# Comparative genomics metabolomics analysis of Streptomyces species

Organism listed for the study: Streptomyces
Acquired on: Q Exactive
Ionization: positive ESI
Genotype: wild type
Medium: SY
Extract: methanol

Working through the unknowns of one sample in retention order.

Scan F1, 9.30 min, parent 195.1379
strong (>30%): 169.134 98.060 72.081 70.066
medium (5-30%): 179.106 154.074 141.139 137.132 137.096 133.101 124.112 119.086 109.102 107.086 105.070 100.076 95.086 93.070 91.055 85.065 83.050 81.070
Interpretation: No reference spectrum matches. No confident formula. Low-mass fragments fit 141.139 C8H17N2+, 137.132 C10H17+, 137.096 C9H13O+, 133.101 C10H13+, 124.112 C8H14N+, 119.086 C9H11+, 109.102 C8H13+, 107.086 C8H11+, 105.070 C8H9+, 95.086 C7H11+, 93.070 C7H9+, 91.055 C7H7+, 85.065 C5H9O+, 83.050 C5H7O+, 81.070 C6H9+.

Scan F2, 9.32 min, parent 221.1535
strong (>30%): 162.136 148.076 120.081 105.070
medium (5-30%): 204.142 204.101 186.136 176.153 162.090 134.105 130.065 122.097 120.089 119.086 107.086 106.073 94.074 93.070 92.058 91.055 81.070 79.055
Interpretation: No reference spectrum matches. No confident formula. Low-mass fragments fit 148.076 C9H10NO+, 119.086 C9H11+, 107.086 C8H11+, 105.070 C8H9+, 93.070 C7H9+, 91.055 C7H7+, 81.070 C6H9+, 79.055 C6H7+.

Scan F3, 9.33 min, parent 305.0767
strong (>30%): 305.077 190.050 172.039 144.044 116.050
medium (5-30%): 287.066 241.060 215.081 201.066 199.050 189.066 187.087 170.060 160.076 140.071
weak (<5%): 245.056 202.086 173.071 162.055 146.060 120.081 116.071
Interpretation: Tentatively 2-(2-oxo-1,2-dihydroquinoline-4-carboxamido)succinic acid, O=C(O)CC(NC(=O)c1cc(O)nc2ccccc12)C(=O)O or a related isomer (C14H12N2O6, [M+H]+). Estimated probability 0.50.
Peak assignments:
  116.050: C8H6N+ loss of C6H7NO6
  144.044: C9H6NO+ loss of C5H7NO5
  160.076: C10H10NO+ loss of C4H3NO5
  162.055: C9H8NO2+ loss of C5H5NO4
  170.060: C11H8NO+ loss of C3H5NO5
  172.039: C10H6NO2+ loss of C4H7NO4
  173.071: C10H9N2O+ loss of C4H4O5
  187.087: C11H11N2O+ loss of C3H2O5
  189.066: C10H9N2O2+ loss of C4H4O4
  190.050: C10H8NO3+ loss of C4H5NO3
  199.050: C11H7N2O2+ loss of C3H6O4
  201.066: C11H9N2O2+ loss of C3H4O4
  215.081: C12H11N2O2+ loss of C2H2O4
  241.060: C13H9N2O3+ loss of CH2O2 + H2O
  287.066: C14H11N2O5+ loss of H2O
  305.077: precursor
Candidates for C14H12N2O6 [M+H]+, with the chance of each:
  2-(2-oxo-1,2-dihydroquinoline-4-carboxamido)succinic acid, O=C(O)CC(NC(=O)c1cc(O)nc2ccccc12)C(=O)O, p=0.30
  something else, p=0.70

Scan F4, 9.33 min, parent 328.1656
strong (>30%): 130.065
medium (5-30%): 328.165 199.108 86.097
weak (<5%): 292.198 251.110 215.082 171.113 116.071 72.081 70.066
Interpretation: Best ion formula, uncertain: C18H22N3O3+. This ion alone may not settle the call. Estimated probability 0.83.
Peak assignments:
  70.066: C4H8N+
  86.097: C5H12N+
  130.065: C9H8N+ loss of C9H14N2O3
  199.108: C9H15N2O3+ loss of C9H7N
  215.082: C12H11N2O2+ loss of C6H11NO
  328.165: precursor

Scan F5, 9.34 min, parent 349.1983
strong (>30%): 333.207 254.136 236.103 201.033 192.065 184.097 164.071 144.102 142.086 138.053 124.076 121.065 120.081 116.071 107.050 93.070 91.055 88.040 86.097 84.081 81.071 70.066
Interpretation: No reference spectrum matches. No confident formula. Low-mass fragments fit 144.102 C7H14NO2+, 142.086 C7H12NO2+, 124.076 C7H10NO+, 121.065 C8H9O+, 120.081 C8H10N+, 116.071 C5H10NO2+, 107.050 C7H7O+, 93.070 C7H9+, 91.055 C7H7+, 88.040 C3H6NO2+, 86.097 C5H12N+, 84.081 C5H10N+.

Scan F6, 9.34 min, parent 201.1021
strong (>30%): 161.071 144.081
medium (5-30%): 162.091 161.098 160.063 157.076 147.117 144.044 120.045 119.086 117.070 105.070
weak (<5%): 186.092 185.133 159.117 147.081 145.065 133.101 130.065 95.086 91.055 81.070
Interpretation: Best ion formula, uncertain: C12H13N2O+. Estimated probability 0.77.
Peak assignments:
  91.055: C7H7+ loss of C5H6N2O
  105.070: C8H9+ loss of C4H4N2O
  117.070: C9H9+ loss of C3H4N2O
  119.086: C9H11+ loss of C3H2N2O
  120.045: C7H6NO+ loss of C5H7N
  133.101: C10H13+ loss of C2N2O
  144.044: C9H6NO+ loss of C3H7N
  144.081: C10H10N+ loss of C2H3NO
  145.065: C10H9O+ loss of C2H4N2
  157.076: C10H9N2+ loss of C2H4O
  160.063: C9H8N2O+•
  161.071: C9H9N2O+ loss of C3H4
  162.091: C10H12NO+ loss of C2HN

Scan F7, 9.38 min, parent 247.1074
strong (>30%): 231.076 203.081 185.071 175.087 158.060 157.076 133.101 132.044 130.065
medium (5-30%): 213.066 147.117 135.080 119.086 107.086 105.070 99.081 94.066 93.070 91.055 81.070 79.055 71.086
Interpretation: Best ion formula, uncertain: C13H15N2O3+. Estimated probability 0.67.
Peak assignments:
  71.086: C5H11+ loss of C8H4N2O3
  79.055: C6H7+ loss of C7H8N2O3
  81.070: C6H9+ loss of C7H6N2O3
  91.055: C7H7+ loss of C6H8N2O3
  93.070: C7H9+ loss of C6H6N2O3
  94.066: C6H8N+ loss of C7H7NO3
  99.081: C6H11O+ loss of C7H4N2O2
  105.070: C8H9+ loss of C5H6N2O3
  107.086: C8H11+ loss of C5H4N2O3
  119.086: C9H11+ loss of C4H4N2O3
  130.065: C9H8N+ loss of C4H7NO3
  132.044: C8H6NO+ loss of C5H9NO2
  133.101: C10H13+ loss of C3H2N2O3
  135.080: C9H11O+ loss of C4H4N2O2
  147.117: C11H15+ loss of C2N2O3
  157.076: C10H9N2+ loss of C3H6O3
  158.060: C10H8NO+ loss of C3H7NO2
  175.087: C10H11N2O+ loss of C3H4O2
  185.071: C11H9N2O+ loss of C2H6O2
  203.081: C11H11N2O2+ loss of C2H4O
  213.066: C12H9N2O2+ loss of CH6O
  231.076: C12H11N2O3+ loss of CH4

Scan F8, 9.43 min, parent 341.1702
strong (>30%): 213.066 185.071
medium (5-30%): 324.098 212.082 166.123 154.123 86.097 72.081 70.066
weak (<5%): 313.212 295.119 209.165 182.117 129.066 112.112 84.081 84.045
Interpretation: C16H25N2O6+; most likely C16H24N2O6 as [M+H]+. No structure assigned. This scan alone may not settle the call. Estimated probability 0.81.
Peak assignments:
  70.066: C4H8N+
  72.081: C4H10N+
  86.097: C5H12N+
  112.112: C7H14N+
  154.123: C9H16NO+ loss of C7H9NO5
  166.123: C10H16NO+ loss of C6H9NO5
  182.117: C10H16NO2+ loss of C6H9NO4
  185.071: C11H9N2O+ loss of C5H16O5
  295.119: C15H19O6+ loss of CH6N2
Candidates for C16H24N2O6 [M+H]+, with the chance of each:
  Pirisudanol, Cc1ncc(COC(=O)CCC(=O)OCCN(C)C)c(CO)c1O, p=0.23
  something else, p=0.77

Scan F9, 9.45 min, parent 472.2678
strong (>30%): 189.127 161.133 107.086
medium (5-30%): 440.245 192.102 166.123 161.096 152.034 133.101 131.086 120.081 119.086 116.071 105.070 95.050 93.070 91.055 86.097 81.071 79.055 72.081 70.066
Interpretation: Best ion formula, uncertain: C27H38NO6+. This scan alone may not settle the call. Estimated probability 0.81.
Peak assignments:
  70.066: C4H8N+
  72.081: C4H10N+
  79.055: C6H7+
  81.071: C6H9+
  86.097: C5H12N+
  91.055: C7H7+
  93.070: C7H9+
  95.050: C6H7O+
  105.070: C8H9+
  107.086: C8H11+
  116.071: C5H10NO2+
  119.086: C9H11+
  120.081: C8H10N+
  131.086: C10H11+
  133.101: C10H13+
  152.034: C7H6NO3+
  161.096: C11H13O+
  161.133: C12H17+
  166.123: C10H16NO+
  189.127: C13H17O+
  192.102: C11H14NO2+
  440.245: C26H34NO5+ loss of CH4O

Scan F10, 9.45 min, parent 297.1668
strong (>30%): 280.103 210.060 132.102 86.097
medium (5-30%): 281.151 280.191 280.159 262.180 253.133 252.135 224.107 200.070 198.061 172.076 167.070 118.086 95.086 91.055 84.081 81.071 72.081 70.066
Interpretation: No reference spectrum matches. No confident formula. Low-mass fragments fit 172.076 C11H10NO+, 132.102 C6H14NO2+, 118.086 C5H12NO2+, 95.086 C7H11+, 91.055 C7H7+, 86.097 C5H12N+, 84.081 C5H10N+.

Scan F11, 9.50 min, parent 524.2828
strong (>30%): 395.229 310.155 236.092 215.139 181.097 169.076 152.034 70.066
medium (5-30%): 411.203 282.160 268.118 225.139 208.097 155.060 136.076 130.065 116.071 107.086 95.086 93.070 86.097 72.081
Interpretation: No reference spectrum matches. No confident formula. Low-mass fragments fit 152.034 C7H6NO3+, 136.076 C8H10NO+, 130.065 C9H8N+, 116.071 C5H10NO2+, 107.086 C8H11+, 95.086 C7H11+, 93.070 C7H9+, 86.097 C5H12N+.

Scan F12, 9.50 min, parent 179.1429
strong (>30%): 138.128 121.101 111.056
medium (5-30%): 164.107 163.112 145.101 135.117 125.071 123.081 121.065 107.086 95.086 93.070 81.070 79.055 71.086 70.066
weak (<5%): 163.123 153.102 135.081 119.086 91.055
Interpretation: C12H19O+; most likely C12H18O as [M+H]+. No structure assigned. Much of the strong signal is not assigned to this ion.

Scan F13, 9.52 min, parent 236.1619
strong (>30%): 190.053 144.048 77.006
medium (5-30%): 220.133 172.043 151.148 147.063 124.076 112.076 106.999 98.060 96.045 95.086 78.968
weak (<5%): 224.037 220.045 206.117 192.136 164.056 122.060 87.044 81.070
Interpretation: The ion is C12H23NNaO2+. This ion alone may not settle the call. Much of the strong signal is not assigned to this ion.

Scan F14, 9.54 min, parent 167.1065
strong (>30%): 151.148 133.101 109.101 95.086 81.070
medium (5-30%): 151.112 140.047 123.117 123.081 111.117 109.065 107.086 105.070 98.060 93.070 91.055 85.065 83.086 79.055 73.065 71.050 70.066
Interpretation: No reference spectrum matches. No confident formula. Precursor loses CO2 to 123.117, C2H4O2 to 107.086. Low-mass fragments fit 151.112 C10H15O+, 133.101 C10H13+, 123.117 C9H15+, 123.081 C8H11O+, 111.117 C8H15+, 109.101 C8H13+, 109.065 C7H9O+, 107.086 C8H11+, 105.070 C8H9+, 98.060 C5H8NO+, 95.086 C7H11+, 93.070 C7H9+, 91.055 C7H7+, 85.065 C5H9O+, 83.086 C6H11+, 81.070 C6H9+, 79.055 C6H7+, 73.065 C4H9O+, 71.050 C4H7O+.

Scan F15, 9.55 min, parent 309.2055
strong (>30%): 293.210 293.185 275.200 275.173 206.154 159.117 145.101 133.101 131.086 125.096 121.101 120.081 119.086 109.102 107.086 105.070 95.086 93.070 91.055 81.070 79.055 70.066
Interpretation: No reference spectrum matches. No confident formula. Low-mass fragments fit 159.117 C12H15+, 145.101 C11H13+, 133.101 C10H13+, 131.086 C10H11+, 125.096 C8H13O+, 121.101 C9H13+, 120.081 C8H10N+, 119.086 C9H11+, 109.102 C8H13+, 107.086 C8H11+, 105.070 C8H9+, 95.086 C7H11+, 93.070 C7H9+, 91.055 C7H7+, 81.070 C6H9+, 79.055 C6H7+.

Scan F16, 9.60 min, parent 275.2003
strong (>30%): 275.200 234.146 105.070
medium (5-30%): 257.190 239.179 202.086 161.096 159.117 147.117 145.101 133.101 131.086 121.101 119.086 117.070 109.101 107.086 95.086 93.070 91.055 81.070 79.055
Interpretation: The ion is C18H27O2+. Estimated probability 1.00.
Peak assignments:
  79.055: C6H7+ loss of C12H20O2
  81.070: C6H9+ loss of C12H18O2
  91.055: C7H7+ loss of C11H20O2
  93.070: C7H9+ loss of C11H18O2
  95.086: C7H11+ loss of C11H16O2
  105.070: C8H9+ loss of C10H18O2
  107.086: C8H11+ loss of C10H16O2
  109.101: C8H13+ loss of C10H14O2
  117.070: C9H9+ loss of C9H18O2
  119.086: C9H11+ loss of C9H16O2
  121.101: C9H13+ loss of C9H14O2
  131.086: C10H11+ loss of C8H16O2
  133.101: C10H13+ loss of C8H14O2
  145.101: C11H13+ loss of C7H14O2
  147.117: C11H15+ loss of C7H12O2
  159.117: C12H15+ loss of C6H12O2
  161.096: C11H13O+ loss of C7H14O
  239.179: C18H23+ loss of 2 H2O
  257.190: C18H25O+ loss of H2O
  275.200: precursor

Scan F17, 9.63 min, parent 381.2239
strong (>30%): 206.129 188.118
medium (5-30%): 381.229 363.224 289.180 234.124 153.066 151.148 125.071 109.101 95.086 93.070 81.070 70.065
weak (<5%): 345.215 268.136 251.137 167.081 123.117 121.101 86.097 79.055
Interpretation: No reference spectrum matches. No confident formula. Low-mass fragments fit 153.066 C7H9N2O2+, 151.148 C11H19+, 125.071 C6H9N2O+, 109.101 C8H13+, 95.086 C7H11+, 93.070 C7H9+, 81.070 C6H9+, 70.065 C4H8N+.

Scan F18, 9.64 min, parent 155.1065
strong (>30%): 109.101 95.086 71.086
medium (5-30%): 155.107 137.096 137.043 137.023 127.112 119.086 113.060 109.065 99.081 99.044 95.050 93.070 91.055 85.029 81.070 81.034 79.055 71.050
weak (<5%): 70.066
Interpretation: C9H15O2+; most likely C9H14O2 as [M+H]+. No structure assigned. Estimated probability 0.89.
Peak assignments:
  71.050: C4H7O+ loss of C5H8O
  71.086: C5H11+ loss of C4H4O2
  79.055: C6H7+ loss of C3H8O2
  81.034: C5H5O+ loss of C4H10O
  81.070: C6H9+ loss of C3H6O2
  85.029: C4H5O2+ loss of C5H10
  91.055: C7H7+ loss of C2H8O2
  93.070: C7H9+ loss of C2H6O2
  95.050: C6H7O+ loss of C3H8O
  95.086: C7H11+ loss of C2H4O2
  99.044: C5H7O2+ loss of C4H8
  99.081: C6H11O+ loss of C3H4O
  109.065: C7H9O+ loss of C2H6O
  109.101: C8H13+ loss of CH2O2
  113.060: C6H9O2+ loss of C3H6
  119.086: C9H11+ loss of 2 H2O
  127.112: C8H15O+ loss of CO
  137.096: C9H13O+ loss of H2O
  155.107: precursor
Candidates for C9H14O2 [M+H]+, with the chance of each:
  5-pent-1-enyloxolan-2-one, CCCC=CC1CCC(=O)O1, p=0.07
  5-(3-methylbut-1-enyl)oxolan-2-one, CC(C)C=CC1CCC(=O)O1, p=0.04
  something else, p=0.89

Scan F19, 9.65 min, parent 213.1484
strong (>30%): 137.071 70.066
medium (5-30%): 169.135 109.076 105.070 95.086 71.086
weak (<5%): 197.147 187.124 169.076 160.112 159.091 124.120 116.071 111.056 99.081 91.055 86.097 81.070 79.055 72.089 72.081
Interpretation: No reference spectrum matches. No confident formula. Low-mass fragments fit 95.086 C7H11+.

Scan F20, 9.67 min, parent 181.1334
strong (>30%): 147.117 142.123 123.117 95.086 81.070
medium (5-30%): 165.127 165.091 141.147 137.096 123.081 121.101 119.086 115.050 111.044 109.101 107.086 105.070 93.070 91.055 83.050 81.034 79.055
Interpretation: C10H17N2O+; most likely C10H16N2O as [M+H]+. No structure assigned. Estimated probability 0.87.
Peak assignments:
  79.055: C6H7+ loss of C4H10N2O
  81.034: C5H5O+ loss of C5H12N2
  81.070: C6H9+ loss of C4H8N2O
  83.050: C5H7O+ loss of C5H10N2
  91.055: C7H7+ loss of C3H10N2O
  93.070: C7H9+ loss of C3H8N2O
  95.086: C7H11+ loss of C3H6N2O
  105.070: C8H9+ loss of C2H8N2O
  107.086: C8H11+ loss of C2H6N2O
  109.101: C8H13+ loss of C2H4N2O
  119.086: C9H11+ loss of CH6N2O
  121.101: C9H13+ loss of CH4N2O
  123.081: C8H11O+ loss of C2H6N2
  123.117: C9H15+ loss of CH2N2O
  137.096: C9H13O+ loss of CH4N2
  142.123: C8H16NO+ loss of C2HN
Candidates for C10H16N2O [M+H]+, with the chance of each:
  Rilmenidine, C1COC(NC(C2CC2)C2CC2)=N1, p=0.13
  something else, p=0.87

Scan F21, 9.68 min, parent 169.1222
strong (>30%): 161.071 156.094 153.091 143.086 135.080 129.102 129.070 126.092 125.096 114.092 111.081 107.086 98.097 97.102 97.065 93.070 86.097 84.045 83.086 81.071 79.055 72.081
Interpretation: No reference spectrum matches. No confident formula. Low-mass fragments fit 129.102 C6H13N2O+, 126.092 C7H12NO+, 125.096 C8H13O+, 114.092 C6H12NO+, 111.081 C7H11O+, 107.086 C8H11+, 98.097 C6H12N+, 97.102 C7H13+, 97.065 C6H9O+, 93.070 C7H9+, 83.086 C6H11+, 81.071 C6H9+.

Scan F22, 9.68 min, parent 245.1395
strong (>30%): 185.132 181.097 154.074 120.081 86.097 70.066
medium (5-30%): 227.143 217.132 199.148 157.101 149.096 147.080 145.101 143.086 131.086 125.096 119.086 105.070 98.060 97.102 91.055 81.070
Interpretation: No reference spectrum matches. No confident formula. Low-mass fragments fit 125.096 C8H13O+, 120.081 C8H10N+, 98.060 C5H8NO+, 97.102 C7H13+, 86.097 C5H12N+, 81.070 C6H9+.
